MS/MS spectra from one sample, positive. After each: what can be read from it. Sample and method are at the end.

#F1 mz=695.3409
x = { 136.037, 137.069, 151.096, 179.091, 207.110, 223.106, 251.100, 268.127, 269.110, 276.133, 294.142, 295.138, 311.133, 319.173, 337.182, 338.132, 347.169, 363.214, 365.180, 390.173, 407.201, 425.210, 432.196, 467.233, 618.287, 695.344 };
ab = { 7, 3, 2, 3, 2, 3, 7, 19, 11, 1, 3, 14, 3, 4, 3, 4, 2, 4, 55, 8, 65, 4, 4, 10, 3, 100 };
Ion C27H48N10NaO10+, likely [M+Na]+ of C27H48N10O10; structure open. Another ion of the same compound would help confirm this. tR 1.2 min.
Peaks:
695.344 precursor
618.287 C26H41N7NaO9+ loss of CH7N3O
137.069 C5H10N2NaO+

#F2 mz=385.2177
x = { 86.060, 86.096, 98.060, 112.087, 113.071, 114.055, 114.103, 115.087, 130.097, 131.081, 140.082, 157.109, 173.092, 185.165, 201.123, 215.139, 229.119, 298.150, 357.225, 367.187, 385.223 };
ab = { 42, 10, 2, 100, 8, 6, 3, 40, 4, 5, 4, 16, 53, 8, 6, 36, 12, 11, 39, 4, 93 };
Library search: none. No confident formula. Losses from the precursor: CO to 357.225. Fragments with one fitting formula: 131.081 C5H11N2O2+, 115.087 C5H11N2O+, 114.055 C5H8NO2+, 113.071 C5H9N2O+, 86.096 C5H12N+, 86.060 C4H8NO+. tR 1.3 min.

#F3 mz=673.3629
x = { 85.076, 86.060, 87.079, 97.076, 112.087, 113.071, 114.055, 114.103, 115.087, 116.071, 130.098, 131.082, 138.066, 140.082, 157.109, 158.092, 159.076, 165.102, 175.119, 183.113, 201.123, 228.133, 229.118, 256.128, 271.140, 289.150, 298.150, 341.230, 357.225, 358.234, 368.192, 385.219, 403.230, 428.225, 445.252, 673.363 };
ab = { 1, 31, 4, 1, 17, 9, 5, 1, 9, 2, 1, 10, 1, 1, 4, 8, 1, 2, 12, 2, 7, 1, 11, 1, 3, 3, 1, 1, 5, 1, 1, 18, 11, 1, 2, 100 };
Ion C27H49N10O10+, likely [M+H]+ of C27H48N10O10; structure open. tR 1.2 min.
Structure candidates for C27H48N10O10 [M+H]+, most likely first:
Salinichelin C, CCC(=O)NC(CCCN(O)C(C)=O)C(=O)NC(CCCN=C(N)N)C(=O)N(O)CCCC1NC(=O)C(CCCN(O)C=O)NC1=O, p=0.23
CCCC(=O)NC(CCCN(O)C=O)C(=O)NC(CCCNC(=N)N)C(=O)N(O)CCCC1NC(=O)C(CCCN(O)C=O)NC1=O (in silico), p=0.04
other, p=0.73
Peaks:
673.363 precursor
229.118 C10H17N2O4+
201.123 C9H17N2O3+
183.113 C9H15N2O2+
175.119 C6H15N4O2+
165.102 C9H13N2O+
158.092 C6H12N3O2+
157.109 C6H13N4O+
138.066 C6H8N3O+
131.082 C5H11N2O2+
116.071 C5H10NO2+
115.087 C5H11N2O+
114.055 C5H8NO2+
113.071 C5H9N2O+
112.087 C5H10N3+
86.060 C4H8NO+

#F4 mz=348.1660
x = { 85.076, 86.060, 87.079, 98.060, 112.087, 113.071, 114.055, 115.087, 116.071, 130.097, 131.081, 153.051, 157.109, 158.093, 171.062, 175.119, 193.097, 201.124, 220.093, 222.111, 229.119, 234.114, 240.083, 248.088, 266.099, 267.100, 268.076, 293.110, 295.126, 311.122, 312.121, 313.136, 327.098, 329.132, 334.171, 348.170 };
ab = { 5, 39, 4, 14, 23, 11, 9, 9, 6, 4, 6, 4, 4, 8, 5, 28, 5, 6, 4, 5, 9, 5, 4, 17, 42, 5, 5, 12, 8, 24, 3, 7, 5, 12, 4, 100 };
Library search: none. No confident formula. Fragments with one fitting formula: 131.081 C5H11N2O2+, 130.097 C5H12N3O+, 116.071 C5H10NO2+, 115.087 C5H11N2O+, 114.055 C5H8NO2+, 113.071 C5H9N2O+, 86.060 C4H8NO+, 85.076 C4H9N2+. tR 1.3 min.

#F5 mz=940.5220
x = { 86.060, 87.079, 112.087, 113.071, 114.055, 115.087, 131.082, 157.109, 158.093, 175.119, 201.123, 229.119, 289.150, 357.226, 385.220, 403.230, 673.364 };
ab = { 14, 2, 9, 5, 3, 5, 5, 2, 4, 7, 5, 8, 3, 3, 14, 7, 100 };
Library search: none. No confident formula. Fragments with one fitting formula: 115.087 C5H11N2O+, 113.071 C5H9N2O+, 86.060 C4H8NO+. tR 1.3 min.

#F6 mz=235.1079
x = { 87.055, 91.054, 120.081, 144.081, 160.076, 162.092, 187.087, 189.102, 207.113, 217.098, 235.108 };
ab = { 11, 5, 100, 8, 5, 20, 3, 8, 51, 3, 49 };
Tentatively CYCLO(-PHE-SER), O=C1NC(Cc2ccccc2)C(=O)NC1CO or a related isomer (C12H14N2O3, [M+H]+). Class: Carboxylic acids and derivatives. tR 1.2 min.
Structure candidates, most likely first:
CYCLO(-PHE-SER), O=C1NC(Cc2ccccc2)C(=O)NC1CO as [M+H]+, p=0.62
Ser-phe, NC(CO)C(=O)NC(Cc1ccccc1)C(=O)O as [M+H-H2O]+, p=0.06
other, p=0.32
Peaks:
235.108 precursor
207.113 C11H15N2O2+ loss of CO
189.102 C11H13N2O+ loss of CH2O2
162.092 C10H12NO+ loss of C2H3NO2
160.076 C10H10NO+ loss of C2H5NO2
144.081 C10H10N+ loss of C2H5NO3
120.081 C8H10N+
91.054 C7H7+
87.055 C3H7N2O+

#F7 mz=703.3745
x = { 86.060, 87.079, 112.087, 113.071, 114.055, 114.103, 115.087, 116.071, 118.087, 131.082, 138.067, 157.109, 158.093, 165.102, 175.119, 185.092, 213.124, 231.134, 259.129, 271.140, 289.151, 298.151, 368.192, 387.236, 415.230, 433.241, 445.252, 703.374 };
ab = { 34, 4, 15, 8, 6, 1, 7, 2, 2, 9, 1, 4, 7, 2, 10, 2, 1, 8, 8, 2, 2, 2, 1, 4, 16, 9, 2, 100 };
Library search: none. No confident formula. Fragments with one fitting formula: 131.082 C5H11N2O2+, 118.087 C5H12NO2+, 116.071 C5H10NO2+, 115.087 C5H11N2O+, 114.055 C5H8NO2+, 113.071 C5H9N2O+, 86.060 C4H8NO+. tR 1.5 min.

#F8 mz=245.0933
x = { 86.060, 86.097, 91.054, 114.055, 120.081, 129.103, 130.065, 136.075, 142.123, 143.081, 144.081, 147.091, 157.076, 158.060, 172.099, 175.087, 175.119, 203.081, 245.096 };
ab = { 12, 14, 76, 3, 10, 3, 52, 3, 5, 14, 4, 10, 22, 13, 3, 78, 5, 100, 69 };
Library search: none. Ranked ion formulas (unconfirmed): C13H13N2O3+ (score 0.25, explains 92%). Fragments with one fitting formula: 157.076 C10H9N2+, 147.091 C9H11N2+, 130.065 C9H8N+, 120.081 C8H10N+, 91.054 C7H7+, 86.060 C4H8NO+. tR 1.3 min.

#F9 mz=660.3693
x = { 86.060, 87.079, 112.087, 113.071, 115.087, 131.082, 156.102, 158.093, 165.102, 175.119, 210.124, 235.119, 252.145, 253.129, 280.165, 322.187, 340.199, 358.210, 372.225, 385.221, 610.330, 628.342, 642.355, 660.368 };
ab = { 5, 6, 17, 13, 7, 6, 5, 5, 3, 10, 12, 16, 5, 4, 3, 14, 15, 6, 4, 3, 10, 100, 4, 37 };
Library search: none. No confident formula. Losses from the precursor: CH4O to 628.342. Fragments with one fitting formula: 131.082 C5H11N2O2+, 115.087 C5H11N2O+, 113.071 C5H9N2O+. tR 1.5 min.

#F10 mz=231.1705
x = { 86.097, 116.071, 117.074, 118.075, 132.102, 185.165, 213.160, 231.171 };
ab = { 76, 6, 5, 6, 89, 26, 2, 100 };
Ion C11H23N2O3+, likely [M+H]+ of C11H22N2O3; structure open. Class: Carboxylic acids and derivatives. tR 1.3 min.
Structure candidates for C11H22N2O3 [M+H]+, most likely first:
Valylleucine, CC(C)CC(NC(=O)C(N)C(C)C)C(=O)O, p=0.25
ValylIsoleucine, CCC(C)C(NC(=O)C(N)C(C)C)C(=O)O, p=0.11
Leucylvaline, CC(C)CC(N)C(=O)NC(C(=O)O)C(C)C, p=0.04
other, p=0.60
Peaks:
231.171 precursor
185.165 C10H21N2O+ loss of CH2O2
132.102 C6H14NO2+ loss of C5H9NO
116.071 C5H10NO2+
86.097 C5H12N+

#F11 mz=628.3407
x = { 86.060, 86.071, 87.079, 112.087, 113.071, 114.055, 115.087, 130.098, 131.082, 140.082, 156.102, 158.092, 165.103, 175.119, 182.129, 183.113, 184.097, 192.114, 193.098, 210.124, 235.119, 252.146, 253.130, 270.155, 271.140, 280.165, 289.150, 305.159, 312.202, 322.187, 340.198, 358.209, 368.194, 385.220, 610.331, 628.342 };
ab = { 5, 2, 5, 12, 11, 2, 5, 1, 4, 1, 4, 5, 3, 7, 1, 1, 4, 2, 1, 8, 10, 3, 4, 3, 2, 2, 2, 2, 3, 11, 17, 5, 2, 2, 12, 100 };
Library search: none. Ranked ion formulas (unconfirmed): C32H44F2N7O4+ (score 0.87, explains 100%); C26H46N9O9+ (score 0.13, explains 100%). If right, neutral C32H43F2N7O4, [M+H]+. If C32H44F2N7O4+: peaks explained: 610.331 C32H42F2N7O3+, 368.194 C22H24F2N3+, 358.209 C21H26F2N3+, 340.198 C15H26N5O4+, 322.187 C15H24N5O3+, 312.202 C14H26N5O3+, 271.140 C11H19N4O4+, 270.155 C11H20N5O3+, 184.097 C9H14NO3+, 175.119 C6H15N4O2+, 158.092 C6H12N3O2+, 156.102 C8H14NO2+, 140.082 C6H10N3O+, 131.082 C5H11N2O2+, 130.098 C5H12N3O+, 115.087 C5H11N2O+, 114.055 C5H8NO2+, 113.071 C5H9N2O+, 112.087 C5H10N3+, 86.071 C3H8N3+, 86.060 C4H8NO+. Losses from the precursor: H2O to 610.331. tR 1.3 min.

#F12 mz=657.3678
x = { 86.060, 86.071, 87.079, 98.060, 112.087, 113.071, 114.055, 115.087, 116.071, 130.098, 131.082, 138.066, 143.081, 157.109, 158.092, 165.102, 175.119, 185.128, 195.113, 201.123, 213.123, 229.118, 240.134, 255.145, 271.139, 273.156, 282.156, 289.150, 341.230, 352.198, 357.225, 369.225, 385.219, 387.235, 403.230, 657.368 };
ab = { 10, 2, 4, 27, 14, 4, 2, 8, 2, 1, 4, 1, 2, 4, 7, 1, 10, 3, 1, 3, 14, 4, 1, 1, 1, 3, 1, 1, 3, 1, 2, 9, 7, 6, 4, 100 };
Ion formula probably C27H49N10O9+. tR 1.2 min.
Peaks:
657.368 precursor
273.156 C11H21N4O4+
229.118 C10H17N2O4+
213.123 C10H17N2O3+
201.123 C9H17N2O3+
195.113 C10H15N2O2+
185.128 C9H17N2O2+
175.119 C6H15N4O2+
158.092 C6H12N3O2+
157.109 C6H13N4O+
143.081 C6H11N2O2+
138.066 C6H8N3O+
131.082 C5H11N2O2+
116.071 C5H10NO2+
115.087 C5H11N2O+
114.055 C5H8NO2+
113.071 C5H9N2O+
112.087 C5H10N3+
98.060 C5H8NO+
86.071 C3H8N3+
86.060 C4H8NO+

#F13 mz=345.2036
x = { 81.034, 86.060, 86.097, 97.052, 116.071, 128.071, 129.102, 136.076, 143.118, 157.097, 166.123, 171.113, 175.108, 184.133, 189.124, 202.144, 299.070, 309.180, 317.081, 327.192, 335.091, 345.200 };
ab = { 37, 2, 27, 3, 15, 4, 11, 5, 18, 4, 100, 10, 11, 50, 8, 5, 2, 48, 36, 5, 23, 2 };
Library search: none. Ranked ion formulas (unconfirmed): C16H29N2O6+ (score 0.47, explains 85%). Fragments with one fitting formula: 136.076 C8H10NO+, 116.071 C5H10NO2+, 86.097 C5H12N+, 81.034 C5H5O+. tR 1.5 min.

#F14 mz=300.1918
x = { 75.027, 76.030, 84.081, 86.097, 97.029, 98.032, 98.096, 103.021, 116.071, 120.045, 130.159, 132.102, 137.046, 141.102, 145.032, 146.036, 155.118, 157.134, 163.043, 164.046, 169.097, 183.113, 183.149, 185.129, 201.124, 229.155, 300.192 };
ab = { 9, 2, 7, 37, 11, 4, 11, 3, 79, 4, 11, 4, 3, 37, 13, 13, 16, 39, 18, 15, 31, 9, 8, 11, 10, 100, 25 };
Tentatively Ala-Pro-Ile, CCC(C)C(NC(=O)C1CCCN1C(=O)C(C)N)C(=O)O or a related isomer (C14H25N3O4, [M+H]+). tR 1.4 min.
Structure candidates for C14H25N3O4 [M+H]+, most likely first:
Ala-Pro-Ile, CCC(C)C(NC(=O)C1CCCN1C(=O)C(C)N)C(=O)O, p=0.29
Ala-Ile-Pro, CCC(C)C(NC(=O)C(C)N)C(=O)N1CCCC1C(=O)O, p=0.09
Ala-Pro-Leu, CC(C)CC(NC(=O)C1CCCN1C(=O)C(C)N)C(=O)O, p=0.06
Ala-Leu-Pro, CC(C)CC(NC(=O)C(C)N)C(=O)N1CCCC1C(=O)O, p=0.04
other, p=0.52
Peaks:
300.192 precursor
229.155 C11H21N2O3+ loss of C3H5NO
201.124 C9H17N2O3+ loss of C5H9NO
185.129 C9H17N2O2+
183.149 C10H19N2O+
183.113 C9H15N2O2+
169.097 C8H13N2O2+
164.046 C7H6N3O2+
157.134 C8H17N2O+
155.118 C8H15N2O+
146.036 C7H4N3O+
141.102 C7H13N2O+
130.159 C8H20N+
120.045 C7H6NO+
116.071 C5H10NO2+
98.096 C6H12N+
97.029 C5H5O2+
86.097 C5H12N+
84.081 C5H10N+

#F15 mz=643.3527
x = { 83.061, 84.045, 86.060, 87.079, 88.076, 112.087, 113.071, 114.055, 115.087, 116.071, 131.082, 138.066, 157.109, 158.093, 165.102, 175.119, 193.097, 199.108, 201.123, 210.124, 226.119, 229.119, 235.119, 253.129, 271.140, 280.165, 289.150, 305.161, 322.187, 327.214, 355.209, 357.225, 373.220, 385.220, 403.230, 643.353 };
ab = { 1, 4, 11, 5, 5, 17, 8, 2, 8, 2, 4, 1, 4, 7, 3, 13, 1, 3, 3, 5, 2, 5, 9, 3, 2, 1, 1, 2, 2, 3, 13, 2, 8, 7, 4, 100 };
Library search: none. No confident formula. Fragments with one fitting formula: 131.082 C5H11N2O2+, 116.071 C5H10NO2+, 115.087 C5H11N2O+, 114.055 C5H8NO2+, 113.071 C5H9N2O+, 88.076 C4H10NO+, 86.060 C4H8NO+, 84.045 C4H6NO+, 83.061 C4H7N2+. tR 1.4 min.

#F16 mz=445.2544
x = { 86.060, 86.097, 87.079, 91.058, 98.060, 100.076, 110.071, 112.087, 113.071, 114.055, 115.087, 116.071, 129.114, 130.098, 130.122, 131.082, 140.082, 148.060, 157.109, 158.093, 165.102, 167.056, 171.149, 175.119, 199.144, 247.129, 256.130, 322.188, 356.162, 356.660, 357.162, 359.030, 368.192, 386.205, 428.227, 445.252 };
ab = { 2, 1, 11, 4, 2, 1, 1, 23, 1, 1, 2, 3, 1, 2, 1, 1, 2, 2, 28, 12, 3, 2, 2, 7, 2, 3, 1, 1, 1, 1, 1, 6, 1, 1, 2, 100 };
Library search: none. Ranked ion formulas (unconfirmed): C22H33N6O4+ (score 0.11, explains 90%). Fragments with one fitting formula: 116.071 C5H10NO2+, 115.087 C5H11N2O+, 98.060 C5H8NO+, 86.060 C4H8NO+. tR 1.3 min.

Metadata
Sample origin: Amycolatopsis
MS platform: Q-Exactive
Study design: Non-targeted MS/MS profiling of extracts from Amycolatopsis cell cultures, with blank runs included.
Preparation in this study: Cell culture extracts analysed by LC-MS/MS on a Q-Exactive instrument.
This injection: material: cell culture extract; method: Q-Exactive LC-MS/MS
Data set: Amycolatopsis Extracts
Keywords: Amycolatopsis, LC-MS/MS, extracts
